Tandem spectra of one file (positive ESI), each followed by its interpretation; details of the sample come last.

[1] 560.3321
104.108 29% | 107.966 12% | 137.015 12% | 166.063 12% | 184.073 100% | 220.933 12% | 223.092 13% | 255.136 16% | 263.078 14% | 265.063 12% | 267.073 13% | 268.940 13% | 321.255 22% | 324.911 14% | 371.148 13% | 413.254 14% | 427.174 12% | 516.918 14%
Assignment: Composition C28H51NO8P+; not identified further. This scan alone may not settle the call. Observed at 5.2 min.

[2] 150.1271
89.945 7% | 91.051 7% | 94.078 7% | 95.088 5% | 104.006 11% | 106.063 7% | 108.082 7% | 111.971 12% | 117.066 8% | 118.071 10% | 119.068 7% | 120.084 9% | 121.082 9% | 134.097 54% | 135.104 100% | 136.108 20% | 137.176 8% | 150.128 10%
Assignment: Ion formula probably C10H16N+. This scan alone may not settle the call. Estimated probability 0.80. Observed at 3.4 min.
Peak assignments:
  150.128: precursor
  134.097: C9H12N+ (loss of CH4)
  108.082: C7H10N+ (loss of C3H6)
  106.063: C7H8N+ (loss of C3H8)

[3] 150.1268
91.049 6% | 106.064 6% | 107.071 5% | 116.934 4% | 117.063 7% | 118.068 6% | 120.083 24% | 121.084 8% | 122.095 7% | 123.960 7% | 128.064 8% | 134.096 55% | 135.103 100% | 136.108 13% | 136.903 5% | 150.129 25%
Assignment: Ion formula probably C10H16N+. This scan alone may not settle the call. Estimated probability 0.77. Observed at 4.6 min.
Peak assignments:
  150.129: precursor
  134.096: C9H12N+ (loss of CH4)
  122.095: C8H12N+ (loss of C2H4)
  106.064: C7H8N+ (loss of C3H8)

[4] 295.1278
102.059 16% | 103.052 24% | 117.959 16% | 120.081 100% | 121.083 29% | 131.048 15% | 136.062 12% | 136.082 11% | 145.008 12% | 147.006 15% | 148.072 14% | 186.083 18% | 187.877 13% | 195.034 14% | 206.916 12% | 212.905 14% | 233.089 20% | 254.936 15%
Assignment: C14H19N2O5+; most likely C14H18N2O5 as [M+H]+. No structure assigned. This scan alone may not settle the call. Estimated probability 0.76. Observed at 2.6 min.
Peak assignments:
  233.089: C12H13N2O3+ (loss of C2H6O2)
  136.062: C4H10NO4+ (loss of C10H9NO)
  131.048: C9H7O+ (loss of C5H12N2O4)
  120.081: C8H10N+ (loss of C6H9NO5)
  103.052: C3H7N2O2+ (loss of C11H12O3)
Possible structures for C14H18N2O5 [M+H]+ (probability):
  Glutamylphenylalanine, NC(CCC(=O)NC(Cc1ccccc1)C(=O)O)C(=O)O 0.23
  none of these 0.77

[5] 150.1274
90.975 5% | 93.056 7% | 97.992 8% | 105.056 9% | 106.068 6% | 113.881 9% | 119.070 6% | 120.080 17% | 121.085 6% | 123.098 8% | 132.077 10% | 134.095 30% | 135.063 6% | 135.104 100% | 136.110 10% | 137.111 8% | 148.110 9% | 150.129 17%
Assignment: Ion formula probably C10H16N+. This scan alone may not settle the call. Estimated probability 0.82. Observed at 2.9 min.
Peak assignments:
  150.129: precursor
  134.095: C9H12N+ (loss of CH4)
  120.080: C8H10N+ (loss of C2H6)

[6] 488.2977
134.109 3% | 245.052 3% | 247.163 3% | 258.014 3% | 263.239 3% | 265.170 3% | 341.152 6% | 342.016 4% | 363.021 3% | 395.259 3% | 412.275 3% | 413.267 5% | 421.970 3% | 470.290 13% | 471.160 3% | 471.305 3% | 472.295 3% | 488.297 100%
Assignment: Ion formula probably C26H43NNaO6+. Observed at 4.7 min.

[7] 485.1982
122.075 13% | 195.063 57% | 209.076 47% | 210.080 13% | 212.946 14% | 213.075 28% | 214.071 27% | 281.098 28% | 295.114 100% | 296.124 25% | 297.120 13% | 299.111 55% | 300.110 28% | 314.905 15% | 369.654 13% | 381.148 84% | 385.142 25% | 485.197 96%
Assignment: Ion formula probably C21H34NaO11+. This scan alone may not settle the call. Estimated probability 0.66. Observed at 5.0 min.
Peak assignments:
  485.197: precursor
  385.142: C16H26NaO9+ (loss of C5H8O2)
  381.148: C17H26NaO8+ (loss of C4H8O3)
  212.946: CH2NaO11+
  209.076: C9H14NaO4+
Possible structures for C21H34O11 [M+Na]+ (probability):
  COC(=O)CC(C)OC(=O)CC(C)OC(=O)CC(C)OC(=O)CC(C)OC(=O)CC(C)O (in silico) 0.14
  none of these 0.86

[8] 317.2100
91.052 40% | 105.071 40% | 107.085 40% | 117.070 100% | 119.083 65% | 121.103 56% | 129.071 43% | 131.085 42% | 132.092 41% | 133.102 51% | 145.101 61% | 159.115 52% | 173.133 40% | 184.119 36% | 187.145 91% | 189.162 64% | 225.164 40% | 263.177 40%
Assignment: Ion formula probably C20H29O3+. Estimated probability 0.72. Observed at 5.5 min.
Peak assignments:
  263.177: C20H23+ (loss of 3 H2O)
  225.164: C17H21+ (loss of C3H8O3)
  189.162: C14H21+ (loss of C6H8O3)
  187.145: C14H19+ (loss of C6H10O3)
  173.133: C13H17+ (loss of C7H12O3)
  159.115: C12H15+ (loss of C8H14O3)
  145.101: C11H13+ (loss of C9H16O3)
  133.102: C10H13+ (loss of C10H16O3)
  131.085: C10H11+ (loss of C10H18O3)
  129.071: C10H9+ (loss of C10H20O3)
  121.103: C9H13+ (loss of C11H16O3)
  117.070: C9H9+
  107.085: C8H11+
  105.071: C8H9+

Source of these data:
Source given for the study: Scleractinia
MS platform: maXis
Preparation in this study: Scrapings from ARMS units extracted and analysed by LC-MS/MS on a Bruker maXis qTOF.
Method: maXis qTOF LC-MS
Setting: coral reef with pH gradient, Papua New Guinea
Material: ARMS unit scrapings
Data set: Papua New Guinea pH gradient ARMS
MassIVE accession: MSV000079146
